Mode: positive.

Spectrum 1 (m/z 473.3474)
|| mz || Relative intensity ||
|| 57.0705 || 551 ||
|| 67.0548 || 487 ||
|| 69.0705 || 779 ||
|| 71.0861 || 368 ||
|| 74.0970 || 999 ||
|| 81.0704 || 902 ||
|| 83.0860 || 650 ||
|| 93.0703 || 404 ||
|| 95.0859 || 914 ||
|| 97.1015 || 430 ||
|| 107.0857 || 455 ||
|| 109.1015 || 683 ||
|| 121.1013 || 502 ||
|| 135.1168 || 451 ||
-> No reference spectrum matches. No formula scored well. By mass alone: 109.1015 C8H13+, 107.0857 C8H11+, 97.1015 C7H13+, 95.0859 C7H11+, 93.0703 C7H9+, 83.0860 C6H11+, 81.0704 C6H9+, 74.0970 C4H12N+, 71.0861 C5H11+. RT 9.1 min.

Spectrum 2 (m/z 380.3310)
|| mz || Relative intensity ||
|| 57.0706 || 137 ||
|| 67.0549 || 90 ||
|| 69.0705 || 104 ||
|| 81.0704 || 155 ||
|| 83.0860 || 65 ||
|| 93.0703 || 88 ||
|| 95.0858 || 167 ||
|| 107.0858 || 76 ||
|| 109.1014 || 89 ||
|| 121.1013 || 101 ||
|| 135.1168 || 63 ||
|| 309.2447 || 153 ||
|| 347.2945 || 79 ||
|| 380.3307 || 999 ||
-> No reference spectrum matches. Formula candidates: C27H42N+ 0.77. Assuming C27H42N+: peaks explained: 109.1014 C8H13+, 107.0858 C8H11+, 95.0858 C7H11+, 93.0703 C7H9+, 83.0860 C6H11+, 81.0704 C6H9+, 69.0705 C5H9+, 67.0549 C5H7+, 57.0706 C4H9+. RT 9.4 min.

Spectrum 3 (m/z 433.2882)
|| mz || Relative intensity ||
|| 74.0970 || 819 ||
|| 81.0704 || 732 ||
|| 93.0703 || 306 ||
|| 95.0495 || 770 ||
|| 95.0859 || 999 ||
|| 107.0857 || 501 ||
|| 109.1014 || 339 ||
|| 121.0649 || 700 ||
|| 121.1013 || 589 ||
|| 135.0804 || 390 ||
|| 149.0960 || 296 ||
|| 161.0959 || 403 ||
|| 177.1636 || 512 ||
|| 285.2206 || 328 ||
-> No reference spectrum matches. Formula candidates: C25H41N2O2S+ 0.73. If right, neutral C25H40N2O2S, [M+H]+. Assuming C25H41N2O2S+: fragments: 177.1636 C13H21+, 161.0959 C11H13O+, 149.0960 C10H13O+, 135.0804 C9H11O+, 121.0649 C8H9O+, 109.1014 C8H13+, 107.0857 C8H11+, 95.0859 C7H11+, 95.0495 C6H7O+, 93.0703 C7H9+, 81.0704 C6H9+, 74.0970 C4H12N+. RT 9.2 min.

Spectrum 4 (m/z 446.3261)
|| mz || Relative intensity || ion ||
|| 57.0706 || 180 || C4H9+ ||
|| 69.0705 || 363 || C5H9+ ||
|| 74.0970 || 999 ||  ||
|| 81.0704 || 169 || C6H9+ ||
|| 83.0860 || 141 || C6H11+ ||
|| 93.0703 || 141 || C7H9+ ||
|| 95.0859 || 189 || C7H11+ ||
|| 107.0858 || 156 || C8H11+ ||
|| 109.1014 || 112 || C8H13+ ||
|| 119.0857 || 97 || C9H11+ ||
|| 121.1013 || 131 ||  ||
|| 133.1012 || 143 ||  ||
|| 187.1117 || 115 || C13H15O+ ||
|| 406.3101 || 292 ||  ||
-> Tentative composition C27H44NO4+. RT 9.3 min.

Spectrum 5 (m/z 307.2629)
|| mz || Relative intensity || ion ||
|| 69.0705 || 336 || C5H9+ ||
|| 81.0704 || 440 || C6H9+ ||
|| 95.0859 || 645 || C7H11+ ||
|| 107.0858 || 281 || C8H11+ ||
|| 109.1014 || 481 || C8H13+ loss of C12H22O2 ||
|| 121.1013 || 370 ||  ||
|| 123.1169 || 322 ||  ||
|| 135.1168 || 297 ||  ||
|| 137.1324 || 225 || C10H17+ loss of C10H18O2 ||
|| 149.1325 || 250 || C11H17+ loss of C9H18O2 ||
|| 191.1792 || 874 || C14H23+ loss of C6H12O2 ||
|| 215.1792 || 318 ||  ||
|| 271.2416 || 999 || C20H31+ loss of 2 H2O ||
|| 272.2451 || 250 ||  ||
-> C20H35O2+; most likely C20H34O2 as [M+H]+. No structure assigned. RT 9.4 min.

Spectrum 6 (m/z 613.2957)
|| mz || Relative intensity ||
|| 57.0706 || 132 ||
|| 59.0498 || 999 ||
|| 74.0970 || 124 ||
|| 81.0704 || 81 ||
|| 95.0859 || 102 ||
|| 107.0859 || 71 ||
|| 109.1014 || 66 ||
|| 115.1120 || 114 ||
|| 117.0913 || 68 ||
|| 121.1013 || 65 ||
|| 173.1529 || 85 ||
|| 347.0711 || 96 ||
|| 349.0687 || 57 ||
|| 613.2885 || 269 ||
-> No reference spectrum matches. No formula scored well. By mass alone: 117.0913 C6H13O2+, 115.1120 C7H15O+, 109.1014 C8H13+, 107.0859 C8H11+, 95.0859 C7H11+, 81.0704 C6H9+, 74.0970 C4H12N+. RT 9.4 min.

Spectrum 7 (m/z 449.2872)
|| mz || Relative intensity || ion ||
|| 57.0706 || 267 || C4H9+ ||
|| 69.0705 || 518 || C5H9+ ||
|| 74.0970 || 819 ||  ||
|| 81.0703 || 395 || C6H9+ ||
|| 83.0861 || 225 || C6H11+ ||
|| 93.0703 || 305 || C7H9+ ||
|| 95.0859 || 427 || C7H11+ ||
|| 107.0858 || 336 || C8H11+ ||
|| 109.1014 || 312 || C8H13+ ||
|| 119.0857 || 305 || C9H11+ ||
|| 121.1014 || 311 ||  ||
|| 133.1012 || 288 ||  ||
|| 135.1168 || 213 ||  ||
|| 449.2863 || 999 || C24H42NaO6+ precursor ||
-> C24H42NaO6+; most likely C24H42O6 as [M+Na]+. No structure assigned. This ion alone may not settle the call. RT 9.3 min.

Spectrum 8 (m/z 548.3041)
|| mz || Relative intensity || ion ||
|| 57.0706 || 125 || C4H9+ ||
|| 69.0705 || 124 || C5H9+ ||
|| 74.0970 || 999 ||  ||
|| 81.0704 || 177 || C6H9+ ||
|| 93.0702 || 133 || C7H9+ ||
|| 95.0860 || 206 || C7H11+ ||
|| 105.0702 || 88 || C8H9+ ||
|| 107.0859 || 166 || C8H11+ ||
|| 109.1014 || 158 || C8H13+ ||
|| 119.0857 || 110 || C9H11+ ||
|| 121.1014 || 127 ||  ||
|| 133.1015 || 123 ||  ||
|| 159.1168 || 95 ||  ||
|| 229.1588 || 123 || C16H21O+ ||
-> Tentative composition C26H46NO11+. RT 9.2 min.

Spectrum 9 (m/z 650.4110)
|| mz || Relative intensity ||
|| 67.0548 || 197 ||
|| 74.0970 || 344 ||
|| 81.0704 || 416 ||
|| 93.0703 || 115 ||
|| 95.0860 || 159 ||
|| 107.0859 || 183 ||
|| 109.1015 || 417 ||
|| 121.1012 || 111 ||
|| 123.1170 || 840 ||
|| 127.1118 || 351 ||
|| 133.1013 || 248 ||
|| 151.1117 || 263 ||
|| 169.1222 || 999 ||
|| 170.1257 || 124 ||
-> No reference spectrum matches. Formula candidates: C32H60NO12+ 0.61. Assuming C32H60NO12+: assigned ions: 169.1222 C10H17O2+, 151.1117 C10H15O+, 127.1118 C8H15O+, 109.1015 C8H13+, 107.0859 C8H11+, 95.0860 C7H11+, 93.0703 C7H9+, 81.0704 C6H9+, 67.0548 C5H7+. RT 9.2 min.

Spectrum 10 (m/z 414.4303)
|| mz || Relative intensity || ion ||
|| 69.0705 || 194 || C5H9+ ||
|| 74.0970 || 133 || C4H12N+ ||
|| 81.0704 || 129 || C6H9+ ||
|| 95.0859 || 116 || C7H11+ ||
|| 100.1124 || 221 || C6H14N+ ||
|| 107.0858 || 102 || C8H11+ ||
|| 109.1014 || 106 || C8H13+ ||
|| 121.1012 || 95 ||  ||
|| 308.3310 || 135 ||  ||
|| 364.3934 || 700 || C25H50N+ loss of CH6O2 ||
|| 365.3965 || 208 ||  ||
|| 396.4196 || 999 || C26H54NO+ loss of H2O ||
|| 397.4231 || 328 ||  ||
|| 414.4301 || 956 || C26H56NO2+ precursor ||
-> Tentative composition C26H56NO2+. RT 9.2 min.

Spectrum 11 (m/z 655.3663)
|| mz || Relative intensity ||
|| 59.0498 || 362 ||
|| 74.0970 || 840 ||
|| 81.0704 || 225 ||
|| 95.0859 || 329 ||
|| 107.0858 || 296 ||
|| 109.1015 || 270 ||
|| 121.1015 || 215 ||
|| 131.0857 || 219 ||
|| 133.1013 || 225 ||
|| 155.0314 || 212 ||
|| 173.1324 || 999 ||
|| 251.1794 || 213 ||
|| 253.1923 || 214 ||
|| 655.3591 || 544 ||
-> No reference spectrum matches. No formula scored well. By mass alone: 109.1015 C8H13+, 107.0858 C8H11+, 95.0859 C7H11+, 81.0704 C6H9+, 74.0970 C4H12N+. RT 9.2 min.

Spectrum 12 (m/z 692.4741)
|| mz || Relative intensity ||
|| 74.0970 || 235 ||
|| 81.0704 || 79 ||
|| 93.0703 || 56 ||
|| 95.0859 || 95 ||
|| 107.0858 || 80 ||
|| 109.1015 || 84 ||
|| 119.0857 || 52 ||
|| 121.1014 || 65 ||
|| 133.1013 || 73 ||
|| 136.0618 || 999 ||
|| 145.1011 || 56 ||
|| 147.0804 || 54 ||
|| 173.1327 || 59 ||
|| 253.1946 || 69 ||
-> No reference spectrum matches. No formula scored well. By mass alone: 136.0618 C5H6N5+, 119.0857 C9H11+, 109.1015 C8H13+, 107.0858 C8H11+, 95.0859 C7H11+, 93.0703 C7H9+, 81.0704 C6H9+, 74.0970 C4H12N+. Often a marker: 136.0618 (protonated adenine); isomers are possible. RT 9.2 min.

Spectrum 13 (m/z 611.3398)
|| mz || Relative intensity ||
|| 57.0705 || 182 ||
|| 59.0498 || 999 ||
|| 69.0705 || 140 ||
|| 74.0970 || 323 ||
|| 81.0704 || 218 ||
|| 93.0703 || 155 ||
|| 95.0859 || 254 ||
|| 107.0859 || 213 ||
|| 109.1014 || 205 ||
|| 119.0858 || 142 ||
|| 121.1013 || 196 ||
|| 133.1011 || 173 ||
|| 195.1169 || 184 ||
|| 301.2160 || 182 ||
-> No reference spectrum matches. No formula scored well. By mass alone: 119.0858 C9H11+, 109.1014 C8H13+, 107.0859 C8H11+, 95.0859 C7H11+, 93.0703 C7H9+, 81.0704 C6H9+, 74.0970 C4H12N+. RT 9.4 min.

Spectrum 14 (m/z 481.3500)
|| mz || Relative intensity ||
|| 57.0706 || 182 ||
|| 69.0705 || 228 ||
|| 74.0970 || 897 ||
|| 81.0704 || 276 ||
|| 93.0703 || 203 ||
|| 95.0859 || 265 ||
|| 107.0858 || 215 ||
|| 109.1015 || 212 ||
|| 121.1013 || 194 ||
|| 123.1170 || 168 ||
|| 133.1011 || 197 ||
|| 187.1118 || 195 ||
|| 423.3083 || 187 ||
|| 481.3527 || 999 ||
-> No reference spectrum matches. No formula scored well. By mass alone: 109.1015 C8H13+, 107.0858 C8H11+, 95.0859 C7H11+, 93.0703 C7H9+, 81.0704 C6H9+, 74.0970 C4H12N+. RT 9.4 min.

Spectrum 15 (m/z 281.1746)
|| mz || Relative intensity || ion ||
|| 69.0705 || 173 || C5H9+ ||
|| 81.0704 || 245 || C6H9+ ||
|| 83.0861 || 144 || C6H11+ loss of C10H14O4 ||
|| 95.0860 || 317 || C7H11+ loss of C9H14O4 ||
|| 109.1014 || 166 || C8H13+ loss of C8H12O4 ||
|| 123.0443 || 182 || C7H7O2+ loss of C9H18O2 ||
|| 195.1167 || 466 || C15H15+ loss of CH10O4 ||
|| 222.1040 || 254 ||  ||
|| 223.1115 || 999 ||  ||
|| 224.1153 || 152 ||  ||
|| 237.1628 || 146 ||  ||
|| 263.1637 || 238 || C16H23O3+ loss of H2O ||
|| 265.1586 || 828 ||  ||
|| 266.1621 || 144 ||  ||
-> Composition C16H25O4+; not identified further. RT 9.1 min.

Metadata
Source given for the study: environmental samples
Mass spectrometer: Q Exactive HF
Preparation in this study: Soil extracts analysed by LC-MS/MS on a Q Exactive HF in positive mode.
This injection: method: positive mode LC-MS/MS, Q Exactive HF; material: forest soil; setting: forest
Dataset: Tuebingen Forest Soil Meta-Metabolome
